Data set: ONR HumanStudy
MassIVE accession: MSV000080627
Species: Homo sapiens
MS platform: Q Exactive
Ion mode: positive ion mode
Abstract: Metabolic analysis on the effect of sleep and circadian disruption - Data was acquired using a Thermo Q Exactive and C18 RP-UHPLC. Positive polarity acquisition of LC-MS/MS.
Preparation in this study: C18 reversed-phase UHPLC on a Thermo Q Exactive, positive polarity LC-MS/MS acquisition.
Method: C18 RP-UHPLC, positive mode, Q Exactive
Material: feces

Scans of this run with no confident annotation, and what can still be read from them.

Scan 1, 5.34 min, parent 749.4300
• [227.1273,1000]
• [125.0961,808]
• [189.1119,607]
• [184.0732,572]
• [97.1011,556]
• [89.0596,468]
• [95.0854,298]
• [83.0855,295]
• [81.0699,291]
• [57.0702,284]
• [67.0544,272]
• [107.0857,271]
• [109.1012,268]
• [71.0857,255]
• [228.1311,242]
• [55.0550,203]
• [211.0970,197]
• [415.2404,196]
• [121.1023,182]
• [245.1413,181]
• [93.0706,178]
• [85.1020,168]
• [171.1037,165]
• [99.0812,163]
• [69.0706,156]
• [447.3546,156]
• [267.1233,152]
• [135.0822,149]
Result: Low-mass fragments fit 121.1023 C9H13+, 109.1012 C8H13+, 107.0857 C8H11+, 97.1011 C7H13+, 95.0854 C7H11+, 93.0706 C7H9+, 89.0596 C4H9O2+, 85.1020 C6H13+, 83.0855 C6H11+, 81.0699 C6H9+, 71.0857 C5H11+, 69.0706 C5H9+, 67.0544 C5H7+, 57.0702 C4H9+, 55.0550 C4H7+.

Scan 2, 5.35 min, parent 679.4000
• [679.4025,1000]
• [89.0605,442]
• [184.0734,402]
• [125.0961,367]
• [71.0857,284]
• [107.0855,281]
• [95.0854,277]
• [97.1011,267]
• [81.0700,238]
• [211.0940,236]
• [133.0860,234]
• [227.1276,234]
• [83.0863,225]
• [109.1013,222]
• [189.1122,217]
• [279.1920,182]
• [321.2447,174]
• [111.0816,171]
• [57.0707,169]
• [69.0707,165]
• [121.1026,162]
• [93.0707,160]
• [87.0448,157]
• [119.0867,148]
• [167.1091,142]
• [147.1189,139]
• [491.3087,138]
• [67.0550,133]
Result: Low-mass fragments fit 111.0816 C7H11O+, 109.1013 C8H13+, 107.0855 C8H11+, 97.1011 C7H13+, 95.0854 C7H11+, 93.0707 C7H9+, 89.0605 C4H9O2+, 87.0448 C4H7O2+, 83.0863 C6H11+, 81.0700 C6H9+, 71.0857 C5H11+, 69.0707 C5H9+, 67.0550 C5H7+, 57.0707 C4H9+.

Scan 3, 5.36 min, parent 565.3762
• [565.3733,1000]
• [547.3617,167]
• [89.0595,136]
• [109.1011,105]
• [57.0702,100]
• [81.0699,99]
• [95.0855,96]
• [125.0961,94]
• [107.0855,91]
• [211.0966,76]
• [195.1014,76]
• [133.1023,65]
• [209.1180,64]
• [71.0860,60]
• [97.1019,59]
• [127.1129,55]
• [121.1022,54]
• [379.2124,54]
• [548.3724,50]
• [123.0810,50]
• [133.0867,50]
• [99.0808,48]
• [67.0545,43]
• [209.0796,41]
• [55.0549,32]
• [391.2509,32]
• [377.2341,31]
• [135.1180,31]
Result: Formula candidates: C32H53O8+ 0.53. Assuming C32H53O8+: fragments: 547.3617 C32H51O7+, 391.2509 C23H35O5+, 379.2124 C21H31O6+, 377.2341 C22H33O5+, 211.0966 C11H15O4+, 209.1180 C12H17O3+, 209.0796 C11H13O4+, 195.1014 C11H15O3+, 135.1180 C10H15+, 133.1023 C10H13+, 127.1129 C8H15O+, 125.0961 C8H13O+, 123.0810 C8H11O+, 121.1022 C9H13+, 109.1011 C8H13+, 107.0855 C8H11+, 99.0808 C6H11O+, 97.1019 C7H13+, 95.0855 C7H11+, 81.0699 C6H9+, 71.0860 C5H11+, 67.0545 C5H7+, 57.0702 C4H9+, 55.0549 C4H7+.
